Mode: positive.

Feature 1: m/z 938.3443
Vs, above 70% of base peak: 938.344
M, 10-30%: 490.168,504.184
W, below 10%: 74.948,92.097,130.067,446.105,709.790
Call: Ion formula probably C44H58NO21+. What was isolated is the M+2 isotope of that ion. Estimated probability 0.51. Observed at 318 s.

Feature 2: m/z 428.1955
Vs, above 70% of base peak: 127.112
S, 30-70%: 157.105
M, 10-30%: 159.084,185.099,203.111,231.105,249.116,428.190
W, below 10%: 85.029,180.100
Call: Fragments with one fitting formula: 127.112 C8H15O+, 85.029 C4H5O2+. Tentative formulas, best first: C17H34NO9S+ (score 0.22, explains 76%). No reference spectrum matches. Observed at 319 s.

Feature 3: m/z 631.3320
Vs, above 70% of base peak: 631.330 [C29H52NaO13+ (precursor)]
S, 30-70%: 587.340 [C28H52NaO11+ (loss of CO2)]
M, 10-30%: 545.332
W, below 10%: 140.878,209.136,383.276 [C20H40NaO5+],552.166,569.333,572.654,613.316
Call: Ion formula probably C29H52NaO13+. This scan alone may not settle the call. Estimated probability 0.72. Observed at 320 s.

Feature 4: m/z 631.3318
Vs, above 70% of base peak: 631.330 [C29H52NaO13+ (precursor)]
S, 30-70%: 587.341 [C28H52NaO11+ (loss of CO2)]
W, below 10%: 88.110,95.127,147.084,172.885,317.026,323.129 [C20H19O4+],545.330 [C26H50NaO10+ (loss of C3H2O3)],569.325
Call: Likely formula C29H52O13 ([M+Na]+, ion C29H52NaO13+). This scan alone may not settle the call. Estimated probability 0.77. Observed at 321 s.

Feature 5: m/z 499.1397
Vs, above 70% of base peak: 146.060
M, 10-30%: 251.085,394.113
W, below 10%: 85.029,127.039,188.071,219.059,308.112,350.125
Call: Fragments with one fitting formula: 127.039 C6H7O3+. Tentative formulas, best first: C21H27N2O10S+ (score 0.12, explains 97%). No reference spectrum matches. Observed at 321 s.

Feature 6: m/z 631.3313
Vs, above 70% of base peak: 631.331 [C29H52NaO13+ (precursor)]
S, 30-70%: 587.341 [C28H52NaO11+ (loss of CO2)]
M, 10-30%: 336.663
W, below 10%: 323.325,383.778
Call: Likely formula C29H52O13 ([M+Na]+, ion C29H52NaO13+). This scan alone may not settle the call. Estimated probability 0.77. Observed at 325 s.

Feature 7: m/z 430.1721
Vs, above 70% of base peak: 85.029 [C4H5O2+],127.039 [C6H7O3+]
S, 30-70%: 105.019 [C3H5O4+],109.029 [C6H5O2+],145.050 [C6H9O4+],159.029 [C6H7O5+]
M, 10-30%: 87.008 [C3H3O3+],97.029 [C5H5O2+],99.044 [C5H7O2+],231.050 [C9H11O7+ (loss of C10H17NO3)]
Call: Tentatively C=CCc1ccc(OC2OC(COC(=O)CC(=O)O)C(O)C(O)C2O)c(OC)c1 or a related isomer (C19H24O10, [M+NH4]+). Estimated probability 0.50. Observed at 327 s.
Chance of each structure for C19H24O10 [M+NH4]+: 0.26 C=CCc1ccc(OC2OC(COC(=O)CC(=O)O)C(O)C(O)C2O)c(OC)c1; 0.74 none of these

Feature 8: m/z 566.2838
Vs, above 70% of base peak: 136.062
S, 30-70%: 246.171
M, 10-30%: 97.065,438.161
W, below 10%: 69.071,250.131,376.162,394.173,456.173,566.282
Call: Fragments with one fitting formula: 136.062 C5H6N5+, 97.065 C6H9O+, 69.071 C5H9+. No formula scored well. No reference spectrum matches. Observed at 328 s.

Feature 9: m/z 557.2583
Vs, above 70% of base peak: 513.267 [C24H42NaO10+ (loss of CO2)],557.256 [C25H42NaO12+ (precursor)]
M, 10-30%: 471.257 [C22H40NaO9+ (loss of C3H2O3)]
W, below 10%: 307.334,309.206 [C18H29O4+],336.721,535.965
Call: Likely formula C25H42O12 ([M+Na]+, ion C25H42NaO12+). Estimated probability 0.87. Observed at 329 s.

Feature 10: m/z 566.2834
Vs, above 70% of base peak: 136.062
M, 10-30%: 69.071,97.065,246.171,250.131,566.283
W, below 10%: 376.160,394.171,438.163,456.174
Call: Fragments with one fitting formula: 136.062 C5H6N5+, 97.065 C6H9O+. No formula scored well. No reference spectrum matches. Observed at 329 s.

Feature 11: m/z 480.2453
Vs, above 70% of base peak: 215.164 [C12H23O3+]
S, 30-70%: 161.132 [C12H17+],179.143 [C12H19O+]
M, 10-30%: 197.153 [C12H21O2+]
W, below 10%: 95.086 [C7H11+],97.029,119.086,127.040 [C6H7O3+],137.133 [C10H17+],169.126
Call: Likely formula C21H34O11 ([M+NH4]+, ion C21H38NO11+). This scan alone may not settle the call. Estimated probability 0.76. Observed at 330 s.

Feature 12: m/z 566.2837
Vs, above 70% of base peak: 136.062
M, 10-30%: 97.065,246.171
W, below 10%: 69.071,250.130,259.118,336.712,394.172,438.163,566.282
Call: Ion formula probably C25H44NO13+. This scan alone may not settle the call. Observed at 337 s.

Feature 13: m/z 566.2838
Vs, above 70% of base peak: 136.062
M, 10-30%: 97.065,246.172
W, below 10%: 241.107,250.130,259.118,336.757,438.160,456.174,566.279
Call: Ion formula probably C25H44NO13+. This scan alone may not settle the call. Some main peaks are unassigned, so the spectrum may be mixed. Observed at 338 s.

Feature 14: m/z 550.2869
Vs, above 70% of base peak: 267.195 [C16H27O3+],285.206 [C16H29O4+]
M, 10-30%: 249.185 [C16H25O2+]
W, below 10%: 111.080 [C7H11O+],121.101 [C9H13+],129.091 [C7H13O2+],150.162,156.185,201.113,231.174 [C16H23O+]
Call: Likely formula C25H40O12 ([M+NH4]+, ion C25H44NO12+). Likely class: Prenol lipids. This scan alone may not settle the call. Estimated probability 0.85. Observed at 339 s.

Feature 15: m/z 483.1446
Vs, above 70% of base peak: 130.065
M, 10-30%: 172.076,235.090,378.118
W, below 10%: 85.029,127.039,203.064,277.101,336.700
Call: Fragments with one fitting formula: 130.065 C9H8N+. Tentative formulas, best first: C21H27N2O9S+ (score 0.08, explains 87%). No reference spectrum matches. Observed at 342 s.

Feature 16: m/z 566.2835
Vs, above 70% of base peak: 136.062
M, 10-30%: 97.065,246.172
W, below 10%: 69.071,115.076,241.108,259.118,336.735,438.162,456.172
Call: Fragments with one fitting formula: 136.062 C5H6N5+, 97.065 C6H9O+. No formula scored well. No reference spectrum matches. Observed at 344 s.

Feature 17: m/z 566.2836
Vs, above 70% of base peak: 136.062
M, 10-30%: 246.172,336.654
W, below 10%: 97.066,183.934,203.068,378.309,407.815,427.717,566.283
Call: Fragments with one fitting formula: 136.062 C5H6N5+, 97.066 C6H9O+. No formula scored well. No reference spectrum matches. Observed at 345 s.

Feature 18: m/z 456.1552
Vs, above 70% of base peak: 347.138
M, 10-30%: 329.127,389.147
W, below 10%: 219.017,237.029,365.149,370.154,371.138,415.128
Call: No formula scored well. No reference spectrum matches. Observed at 349 s.

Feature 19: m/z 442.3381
Vs, above 70% of base peak: 59.050 [C3H7O+]
S, 30-70%: 117.091 [C6H13O2+]
M, 10-30%: 175.133 [C9H19O3+]
W, below 10%: 57.034 [C3H5O+],115.076 [C6H11O2+],159.065,233.176 [C12H25O4+],336.694,336.729,425.310 [C21H45O8+ (loss of NH3)]
Call: Likely PPG (7), CC(O)COC(C)COC(C)COC(C)COC(C)COC(C)COC(C)CO (C21H44O8, [M+NH4]+). Likely class: Organooxygen compounds. Estimated probability 0.86. Observed at 366 s.
Chance of each structure for C21H44O8 [M+NH4]+: 0.86 PPG (7), CC(O)COC(C)COC(C)COC(C)COC(C)COC(C)COC(C)CO; 0.03 CC(O)COCC(C)OCC(C)OCC(C)OCC(C)OCC(C)OCC(C)O; 0.11 none of these

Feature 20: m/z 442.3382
Vs, above 70% of base peak: 59.050 [C3H7O+]
S, 30-70%: 117.091 [C6H13O2+]
M, 10-30%: 175.133 [C9H19O3+]
W, below 10%: 57.034 [C3H5O+],99.081,115.076 [C6H11O2+],233.175 [C12H25O4+],251.186,336.705,425.308
Call: Likely PPG (7), CC(O)COC(C)COC(C)COC(C)COC(C)COC(C)COC(C)CO (C21H44O8, [M+NH4]+). Likely class: Organooxygen compounds. Estimated probability 0.86. Observed at 367 s.
Chance of each structure for C21H44O8 [M+NH4]+: 0.86 PPG (7), CC(O)COC(C)COC(C)COC(C)COC(C)COC(C)COC(C)CO; 0.03 CC(O)COCC(C)OCC(C)OCC(C)OCC(C)OCC(C)OCC(C)O; 0.11 none of these

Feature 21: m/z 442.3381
Vs, above 70% of base peak: 59.050 [C3H7O+]
S, 30-70%: 117.091 [C6H13O2+]
M, 10-30%: 175.133 [C9H19O3+]
W, below 10%: 57.034 [C3H5O+],99.081 [C6H11O+],115.075,233.175 [C12H25O4+],267.126,336.770,425.312 [C21H45O8+ (loss of NH3)]
Call: Likely PPG (7), CC(O)COC(C)COC(C)COC(C)COC(C)COC(C)COC(C)CO (C21H44O8, [M+NH4]+). Likely class: Organooxygen compounds. Estimated probability 0.86. Observed at 367 s.
Chance of each structure for C21H44O8 [M+NH4]+: 0.86 PPG (7), CC(O)COC(C)COC(C)COC(C)COC(C)COC(C)COC(C)CO; 0.03 CC(O)COCC(C)OCC(C)OCC(C)OCC(C)OCC(C)OCC(C)O; 0.11 none of these

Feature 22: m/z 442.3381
Vs, above 70% of base peak: 59.050 [C3H7O+]
S, 30-70%: 117.091 [C6H13O2+]
M, 10-30%: 175.133 [C9H19O3+],267.125
W, below 10%: 57.034 [C3H5O+],101.097,115.076,176.071,233.174 [C12H25O4+],425.310 [C21H45O8+ (loss of NH3)]
Call: Likely PPG (7), CC(O)COC(C)COC(C)COC(C)COC(C)COC(C)COC(C)CO (C21H44O8, [M+NH4]+). Likely class: Organooxygen compounds. Estimated probability 0.86. Observed at 368 s.
Chance of each structure for C21H44O8 [M+NH4]+: 0.86 PPG (7), CC(O)COC(C)COC(C)COC(C)COC(C)COC(C)COC(C)CO; 0.03 CC(O)COCC(C)OCC(C)OCC(C)OCC(C)OCC(C)OCC(C)O; 0.11 none of these

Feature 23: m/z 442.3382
Vs, above 70% of base peak: 59.050 [C3H7O+]
S, 30-70%: 117.091 [C6H13O2+]
M, 10-30%: 175.133 [C9H19O3+]
W, below 10%: 57.034 [C3H5O+],99.081,115.076,233.175 [C12H25O4+],251.185,267.125,425.310 [C21H45O8+ (loss of NH3)]
Call: Likely PPG (7), CC(O)COC(C)COC(C)COC(C)COC(C)COC(C)COC(C)CO (C21H44O8, [M+NH4]+). Likely class: Organooxygen compounds. Estimated probability 0.86. Observed at 369 s.
Chance of each structure for C21H44O8 [M+NH4]+: 0.86 PPG (7), CC(O)COC(C)COC(C)COC(C)COC(C)COC(C)COC(C)CO; 0.03 CC(O)COCC(C)OCC(C)OCC(C)OCC(C)OCC(C)OCC(C)O; 0.11 none of these

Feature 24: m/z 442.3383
Vs, above 70% of base peak: 59.050 [C3H7O+]
S, 30-70%: 117.091 [C6H13O2+]
M, 10-30%: 175.133 [C9H19O3+]
W, below 10%: 57.034 [C3H5O+],99.081,101.096,115.076,233.175 [C12H25O4+],425.311 [C21H45O8+ (loss of NH3)]
Call: Likely PPG (7), CC(O)COC(C)COC(C)COC(C)COC(C)COC(C)COC(C)CO (C21H44O8, [M+NH4]+). Likely class: Organooxygen compounds. Estimated probability 0.86. Observed at 370 s.
Chance of each structure for C21H44O8 [M+NH4]+: 0.86 PPG (7), CC(O)COC(C)COC(C)COC(C)COC(C)COC(C)COC(C)CO; 0.03 CC(O)COCC(C)OCC(C)OCC(C)OCC(C)OCC(C)OCC(C)O; 0.11 none of these

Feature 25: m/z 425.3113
Vs, above 70% of base peak: 59.050 [C3H7O+]
S, 30-70%: 117.091 [C6H13O2+]
M, 10-30%: 175.133 [C9H19O3+],285.131
W, below 10%: 68.988,99.081,115.076 [C6H11O2+],233.175,251.187,336.748
Call: Likely PPG (7), CC(O)COC(C)COC(C)COC(C)COC(C)COC(C)COC(C)CO (C21H44O8, [M+H]+). Likely class: Organooxygen compounds. Estimated probability 0.89. Observed at 370 s.
Chance of each structure for C21H44O8 [M+H]+: 0.89 PPG (7), CC(O)COC(C)COC(C)COC(C)COC(C)COC(C)COC(C)CO; 0.11 none of these

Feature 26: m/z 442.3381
Vs, above 70% of base peak: 59.050 [C3H7O+]
S, 30-70%: 117.091 [C6H13O2+]
M, 10-30%: 175.133 [C9H19O3+]
W, below 10%: 57.034 [C3H5O+],99.081,101.097,115.076 [C6H11O2+],233.175 [C12H25O4+],251.186,425.311 [C21H45O8+ (loss of NH3)]
Call: Likely PPG (7), CC(O)COC(C)COC(C)COC(C)COC(C)COC(C)COC(C)CO (C21H44O8, [M+NH4]+). Likely class: Organooxygen compounds. Estimated probability 0.86. Observed at 371 s.
Chance of each structure for C21H44O8 [M+NH4]+: 0.86 PPG (7), CC(O)COC(C)COC(C)COC(C)COC(C)COC(C)COC(C)CO; 0.03 CC(O)COCC(C)OCC(C)OCC(C)OCC(C)OCC(C)OCC(C)O; 0.11 none of these

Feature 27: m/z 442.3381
Vs, above 70% of base peak: 59.050 [C3H7O+]
S, 30-70%: 117.091 [C6H13O2+]
M, 10-30%: 175.133 [C9H19O3+]
W, below 10%: 57.034 [C3H5O+],99.081,101.096,115.076 [C6H11O2+],233.175 [C12H25O4+],251.186,425.310 [C21H45O8+ (loss of NH3)]
Call: Likely PPG (7), CC(O)COC(C)COC(C)COC(C)COC(C)COC(C)COC(C)CO (C21H44O8, [M+NH4]+). Likely class: Organooxygen compounds. Estimated probability 0.86. Observed at 371 s.
Chance of each structure for C21H44O8 [M+NH4]+: 0.86 PPG (7), CC(O)COC(C)COC(C)COC(C)COC(C)COC(C)COC(C)CO; 0.03 CC(O)COCC(C)OCC(C)OCC(C)OCC(C)OCC(C)OCC(C)O; 0.11 none of these

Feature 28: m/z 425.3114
Vs, above 70% of base peak: 59.050 [C3H7O+]
S, 30-70%: 117.091 [C6H13O2+],285.131
M, 10-30%: 175.133 [C9H19O3+]
W, below 10%: 99.081 [C6H11O+],101.096,233.174 [C12H25O4+ (loss of C9H20O4)],336.686,336.724,357.723
Call: Likely PPG (7), CC(O)COC(C)COC(C)COC(C)COC(C)COC(C)COC(C)CO (C21H44O8, [M+H]+). Likely class: Organooxygen compounds. Estimated probability 0.87. Observed at 372 s.
Chance of each structure for C21H44O8 [M+H]+: 0.87 PPG (7), CC(O)COC(C)COC(C)COC(C)COC(C)COC(C)COC(C)CO; 0.13 none of these

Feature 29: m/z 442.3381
Vs, above 70% of base peak: 59.050 [C3H7O+]
S, 30-70%: 117.091 [C6H13O2+]
M, 10-30%: 175.133 [C9H19O3+]
W, below 10%: 57.034 [C3H5O+],99.081,101.097,115.076 [C6H11O2+],233.175 [C12H25O4+],251.186,425.311 [C21H45O8+ (loss of NH3)]
Call: Likely PPG (7), CC(O)COC(C)COC(C)COC(C)COC(C)COC(C)COC(C)CO (C21H44O8, [M+NH4]+). Likely class: Organooxygen compounds. Estimated probability 0.86. Observed at 372 s.
Chance of each structure for C21H44O8 [M+NH4]+: 0.86 PPG (7), CC(O)COC(C)COC(C)COC(C)COC(C)COC(C)COC(C)CO; 0.03 CC(O)COCC(C)OCC(C)OCC(C)OCC(C)OCC(C)OCC(C)O; 0.11 none of these

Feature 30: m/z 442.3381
Vs, above 70% of base peak: 59.050 [C3H7O+],117.091 [C6H13O2+]
M, 10-30%: 175.133 [C9H19O3+]
W, below 10%: 57.034 [C3H5O+],99.081,101.096,115.076 [C6H11O2+],233.175 [C12H25O4+],425.311 [C21H45O8+ (loss of NH3)]
Call: Likely PPG (7), CC(O)COC(C)COC(C)COC(C)COC(C)COC(C)COC(C)CO (C21H44O8, [M+NH4]+). Likely class: Organooxygen compounds. Estimated probability 0.86. Observed at 373 s.
Chance of each structure for C21H44O8 [M+NH4]+: 0.86 PPG (7), CC(O)COC(C)COC(C)COC(C)COC(C)COC(C)COC(C)CO; 0.03 CC(O)COCC(C)OCC(C)OCC(C)OCC(C)OCC(C)OCC(C)O; 0.11 none of these

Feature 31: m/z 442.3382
Vs, above 70% of base peak: 59.050 [C3H7O+]
S, 30-70%: 117.091 [C6H13O2+]
M, 10-30%: 175.133 [C9H19O3+]
W, below 10%: 57.034 [C3H5O+],99.081 [C6H11O+],101.097,115.076 [C6H11O2+],233.174 [C12H25O4+],336.709,425.311 [C21H45O8+ (loss of NH3)]
Call: Likely PPG (7), CC(O)COC(C)COC(C)COC(C)COC(C)COC(C)COC(C)CO (C21H44O8, [M+NH4]+). Likely class: Organooxygen compounds. Estimated probability 0.86. Observed at 373 s.
Chance of each structure for C21H44O8 [M+NH4]+: 0.86 PPG (7), CC(O)COC(C)COC(C)COC(C)COC(C)COC(C)COC(C)CO; 0.03 CC(O)COCC(C)OCC(C)OCC(C)OCC(C)OCC(C)OCC(C)O; 0.11 none of these

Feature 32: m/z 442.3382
Vs, above 70% of base peak: 59.050 [C3H7O+]
S, 30-70%: 117.091 [C6H13O2+]
M, 10-30%: 175.133 [C9H19O3+]
W, below 10%: 57.034 [C3H5O+],99.081,101.096,115.075 [C6H11O2+],233.175 [C12H25O4+],336.695,425.310 [C21H45O8+ (loss of NH3)]
Call: Likely PPG (7), CC(O)COC(C)COC(C)COC(C)COC(C)COC(C)COC(C)CO (C21H44O8, [M+NH4]+). Likely class: Organooxygen compounds. Estimated probability 0.86. Observed at 374 s.
Chance of each structure for C21H44O8 [M+NH4]+: 0.86 PPG (7), CC(O)COC(C)COC(C)COC(C)COC(C)COC(C)COC(C)CO; 0.03 CC(O)COCC(C)OCC(C)OCC(C)OCC(C)OCC(C)OCC(C)O; 0.11 none of these

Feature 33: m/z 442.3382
Vs, above 70% of base peak: 59.050 [C3H7O+]
S, 30-70%: 117.091 [C6H13O2+]
M, 10-30%: 57.034 [C3H5O+],175.133 [C9H19O3+]
W, below 10%: 99.081 [C6H11O+],115.076 [C6H11O2+],233.174 [C12H25O4+],301.240,336.682,425.310
Call: Likely PPG (7), CC(O)COC(C)COC(C)COC(C)COC(C)COC(C)COC(C)CO (C21H44O8, [M+NH4]+). Likely class: Organooxygen compounds. Estimated probability 0.86. Observed at 374 s.
Chance of each structure for C21H44O8 [M+NH4]+: 0.86 PPG (7), CC(O)COC(C)COC(C)COC(C)COC(C)COC(C)COC(C)CO; 0.03 CC(O)COCC(C)OCC(C)OCC(C)OCC(C)OCC(C)OCC(C)O; 0.11 none of these

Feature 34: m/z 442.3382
Vs, above 70% of base peak: 59.050 [C3H7O+]
S, 30-70%: 117.091 [C6H13O2+]
M, 10-30%: 175.133 [C9H19O3+]
W, below 10%: 57.034 [C3H5O+],99.081,115.075 [C6H11O2+],130.037,233.176 [C12H25O4+],336.656,425.310 [C21H45O8+ (loss of NH3)]
Call: Likely PPG (7), CC(O)COC(C)COC(C)COC(C)COC(C)COC(C)COC(C)CO (C21H44O8, [M+NH4]+). Likely class: Organooxygen compounds. Estimated probability 0.86. Observed at 375 s.
Chance of each structure for C21H44O8 [M+NH4]+: 0.86 PPG (7), CC(O)COC(C)COC(C)COC(C)COC(C)COC(C)COC(C)CO; 0.03 CC(O)COCC(C)OCC(C)OCC(C)OCC(C)OCC(C)OCC(C)O; 0.11 none of these

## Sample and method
Organism or sample type: Capparis spinosa
Instrument: Orbitrap Fusion
Setting: botanical garden, adult live plants
Material: leaf
Study: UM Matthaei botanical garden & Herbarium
Keywords: Plant peptides
Repository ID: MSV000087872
